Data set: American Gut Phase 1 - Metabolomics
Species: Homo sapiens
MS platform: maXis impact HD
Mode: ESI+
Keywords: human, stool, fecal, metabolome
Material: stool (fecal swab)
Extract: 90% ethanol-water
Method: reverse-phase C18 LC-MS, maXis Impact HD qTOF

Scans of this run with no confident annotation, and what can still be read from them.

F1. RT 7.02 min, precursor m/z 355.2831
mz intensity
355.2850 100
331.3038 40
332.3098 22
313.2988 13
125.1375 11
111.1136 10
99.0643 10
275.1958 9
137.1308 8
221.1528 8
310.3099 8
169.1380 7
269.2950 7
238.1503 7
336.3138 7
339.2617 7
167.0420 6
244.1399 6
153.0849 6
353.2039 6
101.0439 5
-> Best ion formula, uncertain: C21H39O4+. This scan alone may not settle the call.

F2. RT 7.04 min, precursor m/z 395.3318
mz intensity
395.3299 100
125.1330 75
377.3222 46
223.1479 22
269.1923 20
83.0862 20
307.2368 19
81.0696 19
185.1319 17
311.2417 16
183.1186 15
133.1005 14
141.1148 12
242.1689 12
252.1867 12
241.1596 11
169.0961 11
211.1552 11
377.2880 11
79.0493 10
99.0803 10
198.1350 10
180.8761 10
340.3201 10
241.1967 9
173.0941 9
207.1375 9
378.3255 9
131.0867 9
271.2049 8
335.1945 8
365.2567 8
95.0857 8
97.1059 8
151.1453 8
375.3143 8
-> Precursor loses H2O to 377.3222. Formula candidates: C28H43O+ 0.91. Assuming C28H43O+: peaks explained: 377.3222 C28H41+, 269.1923 C19H25O+, 241.1967 C18H25+, 241.1596 C17H21O+, 183.1186 C14H15+, 131.0867 C10H11+, 125.1330 C9H17+, 99.0803 C6H11O+, 95.0857 C7H11+, 83.0862 C6H11+, 81.0696 C6H9+. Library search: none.

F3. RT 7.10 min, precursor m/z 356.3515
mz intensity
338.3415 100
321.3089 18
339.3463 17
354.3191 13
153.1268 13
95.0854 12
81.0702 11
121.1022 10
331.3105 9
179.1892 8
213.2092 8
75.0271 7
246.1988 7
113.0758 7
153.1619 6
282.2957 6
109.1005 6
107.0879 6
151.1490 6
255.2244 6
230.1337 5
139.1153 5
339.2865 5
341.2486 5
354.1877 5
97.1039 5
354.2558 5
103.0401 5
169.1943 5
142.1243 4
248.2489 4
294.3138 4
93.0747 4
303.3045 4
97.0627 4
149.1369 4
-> Best ion formula, uncertain: C22H46NO2+.

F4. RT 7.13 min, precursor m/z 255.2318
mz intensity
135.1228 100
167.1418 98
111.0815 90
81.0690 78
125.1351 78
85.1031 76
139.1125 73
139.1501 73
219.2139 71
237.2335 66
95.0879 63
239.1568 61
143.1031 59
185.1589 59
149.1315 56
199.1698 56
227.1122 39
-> Best ion formula, uncertain: C16H31O2+. Some main peaks are unassigned, so the spectrum may be mixed.

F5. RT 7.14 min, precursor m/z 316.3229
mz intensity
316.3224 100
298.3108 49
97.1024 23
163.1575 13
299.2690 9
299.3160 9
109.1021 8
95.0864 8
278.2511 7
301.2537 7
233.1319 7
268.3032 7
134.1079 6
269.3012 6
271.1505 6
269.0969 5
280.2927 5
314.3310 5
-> Best ion formula, uncertain: C19H42NO2+. This scan alone may not settle the call.

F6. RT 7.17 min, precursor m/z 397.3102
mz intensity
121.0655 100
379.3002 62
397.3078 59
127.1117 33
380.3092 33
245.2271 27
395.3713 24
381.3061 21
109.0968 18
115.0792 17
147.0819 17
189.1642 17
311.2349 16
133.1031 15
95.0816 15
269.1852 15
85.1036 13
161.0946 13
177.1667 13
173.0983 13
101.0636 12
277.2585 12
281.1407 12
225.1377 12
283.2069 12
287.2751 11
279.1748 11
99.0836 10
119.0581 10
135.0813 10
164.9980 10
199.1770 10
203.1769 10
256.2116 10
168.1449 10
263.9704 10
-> Precursor loses H2O to 379.3002. Formula candidates: C27H41O2+ 0.95. Assuming C27H41O2+: peaks explained: 379.3002 C27H39O+, 287.2751 C21H35+, 283.2069 C20H27O+, 245.2271 C18H29+, 189.1642 C14H21+, 147.0819 C10H11O+, 135.0813 C9H11O+, 127.1117 C8H15O+, 121.0655 C8H9O+. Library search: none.

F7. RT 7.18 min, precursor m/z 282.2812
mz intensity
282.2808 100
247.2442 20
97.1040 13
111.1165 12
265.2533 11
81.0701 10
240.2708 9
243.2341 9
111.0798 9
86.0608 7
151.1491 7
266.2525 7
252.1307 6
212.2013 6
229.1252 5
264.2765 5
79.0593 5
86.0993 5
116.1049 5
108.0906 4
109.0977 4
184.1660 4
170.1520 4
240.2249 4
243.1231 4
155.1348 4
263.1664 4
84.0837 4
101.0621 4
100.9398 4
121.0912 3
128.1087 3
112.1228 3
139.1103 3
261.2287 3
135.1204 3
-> Composition C18H36NO+; not identified further. This scan alone may not settle the call.

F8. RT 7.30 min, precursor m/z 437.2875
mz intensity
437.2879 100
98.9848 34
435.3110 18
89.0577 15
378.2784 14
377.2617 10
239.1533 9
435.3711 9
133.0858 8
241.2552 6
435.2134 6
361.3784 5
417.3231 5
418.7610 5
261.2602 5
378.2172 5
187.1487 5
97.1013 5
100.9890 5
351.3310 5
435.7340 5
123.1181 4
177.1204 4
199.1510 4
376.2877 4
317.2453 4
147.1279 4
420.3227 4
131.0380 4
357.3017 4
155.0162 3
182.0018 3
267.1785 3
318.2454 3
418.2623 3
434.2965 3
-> Best ion formula, uncertain: C23H42NaO6+. This scan alone may not settle the call.

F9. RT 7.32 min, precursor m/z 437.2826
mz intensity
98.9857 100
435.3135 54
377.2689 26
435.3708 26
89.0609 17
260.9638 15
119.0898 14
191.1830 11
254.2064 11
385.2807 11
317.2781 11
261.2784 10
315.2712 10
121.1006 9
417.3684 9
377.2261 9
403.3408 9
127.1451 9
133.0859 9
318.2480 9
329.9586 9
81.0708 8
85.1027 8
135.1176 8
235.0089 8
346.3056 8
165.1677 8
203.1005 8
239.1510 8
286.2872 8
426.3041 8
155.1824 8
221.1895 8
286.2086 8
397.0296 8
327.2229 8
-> Fragments with one fitting formula: 135.1176 C10H15+, 89.0609 C4H9O2+, 81.0708 C6H9+. Commonly read as 89.0609 (polyethylene glycol unit), though other structures fit. Formula: undetermined. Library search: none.

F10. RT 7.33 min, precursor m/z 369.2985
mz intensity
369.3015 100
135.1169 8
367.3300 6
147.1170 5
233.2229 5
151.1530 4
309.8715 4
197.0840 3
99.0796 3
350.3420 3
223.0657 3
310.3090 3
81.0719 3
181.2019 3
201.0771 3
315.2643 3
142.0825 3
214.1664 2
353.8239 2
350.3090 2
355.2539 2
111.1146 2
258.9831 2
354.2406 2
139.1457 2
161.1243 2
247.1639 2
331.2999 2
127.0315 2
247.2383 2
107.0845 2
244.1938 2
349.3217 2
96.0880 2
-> Best ion formula, uncertain: C22H41O4+. This scan alone may not settle the call.

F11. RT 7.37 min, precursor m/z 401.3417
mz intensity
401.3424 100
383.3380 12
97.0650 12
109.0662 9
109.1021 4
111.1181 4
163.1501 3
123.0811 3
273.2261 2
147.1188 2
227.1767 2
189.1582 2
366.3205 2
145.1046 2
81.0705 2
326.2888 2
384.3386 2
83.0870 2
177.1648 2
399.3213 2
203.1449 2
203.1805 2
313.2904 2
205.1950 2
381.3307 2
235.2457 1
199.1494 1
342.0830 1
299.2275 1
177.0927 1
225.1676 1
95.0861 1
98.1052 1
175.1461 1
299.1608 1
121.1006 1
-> Composition C27H45O2+; not identified further.

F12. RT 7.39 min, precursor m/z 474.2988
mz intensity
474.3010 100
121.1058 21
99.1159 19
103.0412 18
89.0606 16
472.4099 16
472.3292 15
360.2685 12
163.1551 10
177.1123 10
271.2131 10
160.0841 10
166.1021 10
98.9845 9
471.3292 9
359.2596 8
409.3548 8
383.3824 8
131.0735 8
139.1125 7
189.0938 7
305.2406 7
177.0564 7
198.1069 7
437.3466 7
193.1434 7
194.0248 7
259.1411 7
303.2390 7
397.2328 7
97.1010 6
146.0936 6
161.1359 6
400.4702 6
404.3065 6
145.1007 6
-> Composition C29H41NNaO3+; not identified further. This ion alone may not settle the call.

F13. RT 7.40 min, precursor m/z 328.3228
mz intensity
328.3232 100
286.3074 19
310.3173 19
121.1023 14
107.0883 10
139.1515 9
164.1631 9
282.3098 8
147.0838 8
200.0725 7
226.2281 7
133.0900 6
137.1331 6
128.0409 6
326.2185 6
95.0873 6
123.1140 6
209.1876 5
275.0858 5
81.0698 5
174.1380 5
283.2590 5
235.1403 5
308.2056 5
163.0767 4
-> Composition C20H42NO2+; not identified further. This scan alone may not settle the call.

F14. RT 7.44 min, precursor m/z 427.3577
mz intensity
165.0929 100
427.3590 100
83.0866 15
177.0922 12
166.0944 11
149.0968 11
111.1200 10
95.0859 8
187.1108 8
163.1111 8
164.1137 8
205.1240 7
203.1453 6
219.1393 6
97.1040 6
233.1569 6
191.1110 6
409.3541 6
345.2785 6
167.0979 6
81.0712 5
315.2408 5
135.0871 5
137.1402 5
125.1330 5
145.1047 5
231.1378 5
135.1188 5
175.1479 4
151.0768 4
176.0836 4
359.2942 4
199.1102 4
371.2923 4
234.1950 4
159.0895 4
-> C29H47O2+; most likely C29H46O2 as [M+H]+. No structure assigned.

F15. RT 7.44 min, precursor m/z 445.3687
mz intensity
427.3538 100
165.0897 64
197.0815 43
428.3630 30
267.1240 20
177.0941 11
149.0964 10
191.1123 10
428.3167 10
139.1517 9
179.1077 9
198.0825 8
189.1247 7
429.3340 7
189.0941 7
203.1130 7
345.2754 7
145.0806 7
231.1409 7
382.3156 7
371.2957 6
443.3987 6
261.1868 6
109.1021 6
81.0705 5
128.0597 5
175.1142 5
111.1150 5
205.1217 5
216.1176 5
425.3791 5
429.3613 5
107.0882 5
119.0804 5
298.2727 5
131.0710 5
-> Best ion formula, uncertain: C29H49O3+.
